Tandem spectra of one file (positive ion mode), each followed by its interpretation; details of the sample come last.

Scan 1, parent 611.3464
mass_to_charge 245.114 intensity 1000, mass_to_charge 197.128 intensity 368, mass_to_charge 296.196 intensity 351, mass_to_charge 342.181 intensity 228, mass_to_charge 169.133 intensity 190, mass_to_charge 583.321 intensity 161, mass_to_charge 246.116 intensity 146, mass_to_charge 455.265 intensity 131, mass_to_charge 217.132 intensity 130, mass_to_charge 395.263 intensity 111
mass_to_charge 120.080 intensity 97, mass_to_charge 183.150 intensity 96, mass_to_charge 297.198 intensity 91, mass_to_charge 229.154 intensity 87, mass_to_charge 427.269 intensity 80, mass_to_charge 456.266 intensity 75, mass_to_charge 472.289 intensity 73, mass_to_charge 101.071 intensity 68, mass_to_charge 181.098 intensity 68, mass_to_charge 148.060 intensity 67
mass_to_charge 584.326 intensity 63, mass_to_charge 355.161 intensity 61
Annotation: Losses from the precursor: C2H4 to 583.321. Low-mass fragments fit 101.071 C4H9N2O+. Observed at 4.2 min.

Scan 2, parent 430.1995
mass_to_charge 229.155 intensity 1000 assignment C11H21N2O3+, mass_to_charge 174.058 intensity 755 assignment C7H12NO2S+, mass_to_charge 110.072 intensity 206 assignment C5H8N3+, mass_to_charge 202.054 intensity 162 assignment C8H12NO3S+, mass_to_charge 183.149 intensity 151 assignment C10H19N2O+, mass_to_charge 230.159 intensity 125, mass_to_charge 120.081 intensity 92 assignment C8H10N+, mass_to_charge 211.144 intensity 87 assignment C11H19N2O2+, mass_to_charge 116.072 intensity 86 assignment C5H10NO2+, mass_to_charge 159.088 intensity 84
mass_to_charge 104.053 intensity 82 assignment C4H10NS+, mass_to_charge 129.102 intensity 81 assignment C6H13N2O+, mass_to_charge 299.102 intensity 65, mass_to_charge 130.064 intensity 59 assignment C9H8N+, mass_to_charge 86.097 intensity 56 assignment C5H12N+, mass_to_charge 175.061 intensity 56, mass_to_charge 227.154 intensity 56 assignment C15H19N2+, mass_to_charge 316.160 intensity 52 assignment C15H26NO4S+, mass_to_charge 188.070 intensity 51 assignment C11H10NO2+, mass_to_charge 156.075 intensity 49
mass_to_charge 249.109 intensity 49 assignment C9H17N2O6+, mass_to_charge 138.054 intensity 47 assignment C7H8NO2+
Annotation: Best ion formula, uncertain: C19H32N3O6S+. Class: Carboxylic acids and derivatives. A better scan would help confirm this. Confidence 0.72. Observed at 4.2 min.

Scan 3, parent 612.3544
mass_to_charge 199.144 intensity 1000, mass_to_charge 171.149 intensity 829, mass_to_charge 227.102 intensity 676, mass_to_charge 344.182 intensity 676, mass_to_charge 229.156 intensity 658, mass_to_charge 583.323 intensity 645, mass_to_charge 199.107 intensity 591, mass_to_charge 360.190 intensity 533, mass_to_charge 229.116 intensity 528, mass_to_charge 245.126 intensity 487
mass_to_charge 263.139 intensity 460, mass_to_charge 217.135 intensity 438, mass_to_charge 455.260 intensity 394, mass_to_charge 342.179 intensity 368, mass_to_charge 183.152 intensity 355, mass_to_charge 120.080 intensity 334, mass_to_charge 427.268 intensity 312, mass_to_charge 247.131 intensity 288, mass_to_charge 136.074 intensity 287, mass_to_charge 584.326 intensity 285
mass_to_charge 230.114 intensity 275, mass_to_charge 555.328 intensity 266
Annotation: Unknown. Observed at 4.3 min.

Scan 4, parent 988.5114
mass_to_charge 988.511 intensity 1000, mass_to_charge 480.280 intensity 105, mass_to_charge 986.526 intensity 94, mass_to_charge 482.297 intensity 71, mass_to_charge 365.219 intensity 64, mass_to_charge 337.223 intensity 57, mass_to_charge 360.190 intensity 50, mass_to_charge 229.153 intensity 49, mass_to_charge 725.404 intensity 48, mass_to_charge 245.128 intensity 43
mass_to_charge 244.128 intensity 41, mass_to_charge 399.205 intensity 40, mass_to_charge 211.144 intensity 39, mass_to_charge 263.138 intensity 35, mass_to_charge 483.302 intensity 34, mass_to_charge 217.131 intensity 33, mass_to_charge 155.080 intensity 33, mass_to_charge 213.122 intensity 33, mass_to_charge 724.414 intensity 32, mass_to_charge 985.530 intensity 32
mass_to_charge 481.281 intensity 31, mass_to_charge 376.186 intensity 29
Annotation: Unassigned. Observed at 4.3 min.

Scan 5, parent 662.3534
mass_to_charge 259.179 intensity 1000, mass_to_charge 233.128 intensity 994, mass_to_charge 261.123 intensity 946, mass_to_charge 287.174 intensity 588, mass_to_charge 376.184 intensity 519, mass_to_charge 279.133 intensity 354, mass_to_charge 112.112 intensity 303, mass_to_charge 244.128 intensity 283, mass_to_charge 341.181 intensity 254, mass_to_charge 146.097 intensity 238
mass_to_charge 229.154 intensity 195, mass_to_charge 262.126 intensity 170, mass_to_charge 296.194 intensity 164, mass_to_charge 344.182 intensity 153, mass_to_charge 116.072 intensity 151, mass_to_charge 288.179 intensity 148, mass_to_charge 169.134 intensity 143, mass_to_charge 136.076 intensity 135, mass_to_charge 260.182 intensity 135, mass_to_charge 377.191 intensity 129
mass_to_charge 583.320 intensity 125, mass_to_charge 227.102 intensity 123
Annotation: Low-mass fragments fit 116.072 C5H10NO2+, 112.112 C7H14N+. Observed at 4.4 min.

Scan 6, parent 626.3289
mass_to_charge 273.134 intensity 1000, mass_to_charge 301.128 intensity 714, mass_to_charge 183.150 intensity 675 assignment C10H19N2O+, mass_to_charge 211.144 intensity 495 assignment C11H19N2O2+, mass_to_charge 623.031 intensity 409, mass_to_charge 274.137 intensity 225, mass_to_charge 624.033 intensity 179, mass_to_charge 229.154 intensity 175 assignment C11H21N2O3+, mass_to_charge 188.046 intensity 175 assignment C9H6N3O2+, mass_to_charge 398.183 intensity 151
mass_to_charge 326.205 intensity 147, mass_to_charge 206.056 intensity 143 assignment C9H8N3O3+, mass_to_charge 116.071 intensity 124 assignment C5H10NO2+, mass_to_charge 302.132 intensity 117, mass_to_charge 541.000 intensity 84, mass_to_charge 184.151 intensity 82, mass_to_charge 212.149 intensity 66, mass_to_charge 178.061 intensity 64 assignment C8H8N3O2+, mass_to_charge 327.210 intensity 62, mass_to_charge 399.182 intensity 62
mass_to_charge 393.978 intensity 56, mass_to_charge 622.030 intensity 56
Annotation: Ion C31H44N7O7+, likely [M+H]+ of C31H43N7O7; structure open. Confidence 0.83. Observed at 4.8 min.

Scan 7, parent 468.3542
mass_to_charge 156.175 intensity 1000 assignment C10H22N+, mass_to_charge 115.086 intensity 842 assignment C5H11N2O+, mass_to_charge 297.254 intensity 757 assignment C17H33N2O2+, mass_to_charge 468.353 intensity 633 assignment C24H46N5O4+ precursor, mass_to_charge 252.232 intensity 556 assignment C16H30NO+, mass_to_charge 172.108 intensity 488 assignment C7H14N3O2+, mass_to_charge 256.239 intensity 333 assignment C14H30N3O+, mass_to_charge 181.158 intensity 330 assignment C12H21O+, mass_to_charge 451.327 intensity 317 assignment C24H43N4O4+, mass_to_charge 269.186 intensity 262 assignment C14H25N2O3+
mass_to_charge 214.120 intensity 235 assignment C9H16N3O3+, mass_to_charge 196.146 intensity 232, mass_to_charge 369.284 intensity 229 assignment C19H37N4O3+, mass_to_charge 194.193 intensity 224, mass_to_charge 142.160 intensity 214 assignment C9H20N+, mass_to_charge 255.242 intensity 211 assignment C15H31N2O+, mass_to_charge 250.139 intensity 191, mass_to_charge 277.135 intensity 183, mass_to_charge 157.180 intensity 180, mass_to_charge 356.273 intensity 180 assignment C22H34N3O+
mass_to_charge 286.135 intensity 176, mass_to_charge 213.124 intensity 173 assignment C10H17N2O3+
Annotation: Best ion formula, uncertain: C24H46N5O4+. Confidence 0.57. Observed at 4.9 min.
Candidates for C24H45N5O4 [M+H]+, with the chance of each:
- 29% CCCCCCCCCC1CC(=O)NCC(=O)NC(CCCN)C(=O)NC(C(C)C)C(=O)N1
- 71% none of these

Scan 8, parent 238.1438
mass_to_charge 178.123 intensity 1000 assignment C11H16NO+, mass_to_charge 136.112 intensity 363 assignment C9H14N+, mass_to_charge 148.076 intensity 280 assignment C9H10NO+, mass_to_charge 109.067 intensity 138 assignment C7H9O+, mass_to_charge 179.127 intensity 127, mass_to_charge 119.087 intensity 117 assignment C9H11+, mass_to_charge 109.099 intensity 100, mass_to_charge 238.147 intensity 85, mass_to_charge 94.065 intensity 82 assignment C6H8N+, mass_to_charge 150.128 intensity 72 assignment C10H16N+
mass_to_charge 172.093 intensity 70, mass_to_charge 162.090 intensity 67 assignment C10H12NO+, mass_to_charge 91.055 intensity 62 assignment C7H7+, mass_to_charge 110.070 intensity 60, mass_to_charge 150.092 intensity 60 assignment C9H12NO+, mass_to_charge 137.116 intensity 60, mass_to_charge 149.082 intensity 56, mass_to_charge 120.081 intensity 55 assignment C8H10N+, mass_to_charge 137.098 intensity 55, mass_to_charge 107.071 intensity 51 assignment C4H11O3+
mass_to_charge 108.082 intensity 48 assignment C7H10N+, mass_to_charge 117.068 intensity 46
Annotation: Ion C13H20NO3+, likely [M+H]+ of C13H19NO3; structure open. Confidence 0.80. Observed at 5.2 min.

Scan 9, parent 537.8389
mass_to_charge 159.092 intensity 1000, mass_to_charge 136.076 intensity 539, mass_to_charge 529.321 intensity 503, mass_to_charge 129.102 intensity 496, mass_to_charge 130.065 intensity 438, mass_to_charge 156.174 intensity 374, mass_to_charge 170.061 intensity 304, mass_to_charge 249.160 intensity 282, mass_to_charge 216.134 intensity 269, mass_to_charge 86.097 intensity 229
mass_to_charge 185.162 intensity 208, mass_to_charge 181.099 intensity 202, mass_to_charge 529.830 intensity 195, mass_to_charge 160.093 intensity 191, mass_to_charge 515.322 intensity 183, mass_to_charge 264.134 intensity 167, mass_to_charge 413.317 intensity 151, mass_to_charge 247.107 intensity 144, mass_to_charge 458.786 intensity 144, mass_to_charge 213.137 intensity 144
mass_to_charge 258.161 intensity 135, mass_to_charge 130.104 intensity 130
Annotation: Low-mass fragments fit 156.174 C10H22N+, 86.097 C5H12N+. Possible markers: 86.097 (leucine or isoleucine immonium). Observed at 5.2 min.

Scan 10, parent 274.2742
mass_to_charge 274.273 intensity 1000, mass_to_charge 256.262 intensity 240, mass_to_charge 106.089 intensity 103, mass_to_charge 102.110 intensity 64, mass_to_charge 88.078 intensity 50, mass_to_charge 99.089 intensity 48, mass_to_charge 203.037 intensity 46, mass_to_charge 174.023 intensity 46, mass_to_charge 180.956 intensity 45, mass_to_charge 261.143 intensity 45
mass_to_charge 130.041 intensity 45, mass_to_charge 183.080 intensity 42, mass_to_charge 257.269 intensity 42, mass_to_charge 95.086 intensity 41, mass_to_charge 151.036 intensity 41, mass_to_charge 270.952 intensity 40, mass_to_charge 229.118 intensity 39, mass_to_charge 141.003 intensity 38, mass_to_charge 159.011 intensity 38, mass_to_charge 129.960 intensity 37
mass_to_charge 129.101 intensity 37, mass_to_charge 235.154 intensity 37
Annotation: Best ion formula, uncertain: C16H36NO2+. Observed at 5.3 min.

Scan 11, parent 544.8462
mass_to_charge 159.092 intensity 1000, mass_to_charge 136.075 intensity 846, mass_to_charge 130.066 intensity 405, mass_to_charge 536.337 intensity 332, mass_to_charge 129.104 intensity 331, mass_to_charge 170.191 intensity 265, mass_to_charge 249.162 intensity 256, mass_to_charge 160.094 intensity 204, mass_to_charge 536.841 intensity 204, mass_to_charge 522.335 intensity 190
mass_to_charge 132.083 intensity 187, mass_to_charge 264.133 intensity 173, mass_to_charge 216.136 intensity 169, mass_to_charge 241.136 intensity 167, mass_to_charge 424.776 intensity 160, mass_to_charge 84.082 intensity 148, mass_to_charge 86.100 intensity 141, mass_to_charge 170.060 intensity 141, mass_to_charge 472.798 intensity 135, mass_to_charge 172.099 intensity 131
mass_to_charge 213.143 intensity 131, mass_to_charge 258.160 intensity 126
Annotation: Low-mass fragments fit 170.191 C11H24N+, 129.104 C6H13N2O+, 84.082 C5H10N+. Observed at 5.4 min.

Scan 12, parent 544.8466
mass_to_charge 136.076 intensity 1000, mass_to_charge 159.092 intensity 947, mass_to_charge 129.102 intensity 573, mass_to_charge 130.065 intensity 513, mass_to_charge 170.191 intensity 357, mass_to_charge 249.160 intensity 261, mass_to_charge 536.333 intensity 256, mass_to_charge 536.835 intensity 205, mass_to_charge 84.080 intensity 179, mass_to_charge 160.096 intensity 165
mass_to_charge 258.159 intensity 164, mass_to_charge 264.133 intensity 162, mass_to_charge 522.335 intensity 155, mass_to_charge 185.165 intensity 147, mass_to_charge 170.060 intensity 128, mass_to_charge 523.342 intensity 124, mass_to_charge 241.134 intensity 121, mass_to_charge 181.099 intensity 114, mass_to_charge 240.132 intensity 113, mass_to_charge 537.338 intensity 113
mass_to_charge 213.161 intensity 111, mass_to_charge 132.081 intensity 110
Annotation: Low-mass fragments fit 170.191 C11H24N+, 84.080 C5H10N+. Possible markers: 84.080 (lysine or pipecolate immonium). Observed at 5.4 min.

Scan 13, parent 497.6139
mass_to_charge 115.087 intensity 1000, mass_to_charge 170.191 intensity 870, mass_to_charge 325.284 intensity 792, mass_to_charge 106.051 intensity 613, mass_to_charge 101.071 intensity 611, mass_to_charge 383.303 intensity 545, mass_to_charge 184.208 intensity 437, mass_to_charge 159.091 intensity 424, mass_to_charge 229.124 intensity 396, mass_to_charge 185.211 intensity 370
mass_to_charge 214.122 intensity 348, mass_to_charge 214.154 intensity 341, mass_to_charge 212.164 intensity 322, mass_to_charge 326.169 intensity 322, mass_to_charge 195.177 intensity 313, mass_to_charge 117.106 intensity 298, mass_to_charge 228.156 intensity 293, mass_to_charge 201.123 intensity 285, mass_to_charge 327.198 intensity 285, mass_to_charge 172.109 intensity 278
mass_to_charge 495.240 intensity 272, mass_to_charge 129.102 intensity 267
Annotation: Low-mass fragments fit 170.191 C11H24N+, 115.087 C5H11N2O+, 101.071 C4H9N2O+. Observed at 5.4 min.

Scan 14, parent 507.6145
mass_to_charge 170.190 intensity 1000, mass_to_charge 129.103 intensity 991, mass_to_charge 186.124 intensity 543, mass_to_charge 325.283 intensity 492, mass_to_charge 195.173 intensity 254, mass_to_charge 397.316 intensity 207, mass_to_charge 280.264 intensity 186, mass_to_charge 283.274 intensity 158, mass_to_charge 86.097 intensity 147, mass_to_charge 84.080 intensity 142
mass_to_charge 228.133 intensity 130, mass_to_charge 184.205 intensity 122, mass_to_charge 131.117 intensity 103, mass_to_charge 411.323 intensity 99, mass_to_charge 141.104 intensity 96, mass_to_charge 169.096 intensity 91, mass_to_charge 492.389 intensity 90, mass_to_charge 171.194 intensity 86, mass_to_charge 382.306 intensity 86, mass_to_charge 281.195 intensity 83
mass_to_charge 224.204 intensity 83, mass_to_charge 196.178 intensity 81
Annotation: Low-mass fragments fit 170.190 C11H24N+, 86.097 C5H12N+, 84.080 C5H10N+. Observed at 5.4 min.

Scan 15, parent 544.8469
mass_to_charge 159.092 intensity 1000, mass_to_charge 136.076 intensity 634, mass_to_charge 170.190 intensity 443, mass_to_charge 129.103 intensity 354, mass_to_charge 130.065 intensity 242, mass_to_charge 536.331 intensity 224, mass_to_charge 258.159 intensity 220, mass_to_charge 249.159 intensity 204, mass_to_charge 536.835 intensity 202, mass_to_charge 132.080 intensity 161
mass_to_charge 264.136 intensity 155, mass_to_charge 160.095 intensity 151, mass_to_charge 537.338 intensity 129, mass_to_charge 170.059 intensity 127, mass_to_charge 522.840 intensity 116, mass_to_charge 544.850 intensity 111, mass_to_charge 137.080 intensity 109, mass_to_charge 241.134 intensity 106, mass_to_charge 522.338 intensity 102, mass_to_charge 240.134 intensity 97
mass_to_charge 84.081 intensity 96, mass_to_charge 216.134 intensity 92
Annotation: Low-mass fragments fit 170.190 C11H24N+, 84.081 C5H10N+. Observed at 5.4 min.

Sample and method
Source given for the study: environmental samples
Mass spectrometer: maXis
Preparation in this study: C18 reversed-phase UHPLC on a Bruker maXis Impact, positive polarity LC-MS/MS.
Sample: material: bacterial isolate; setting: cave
Title: Cave Bacteria Metabolic Profiling
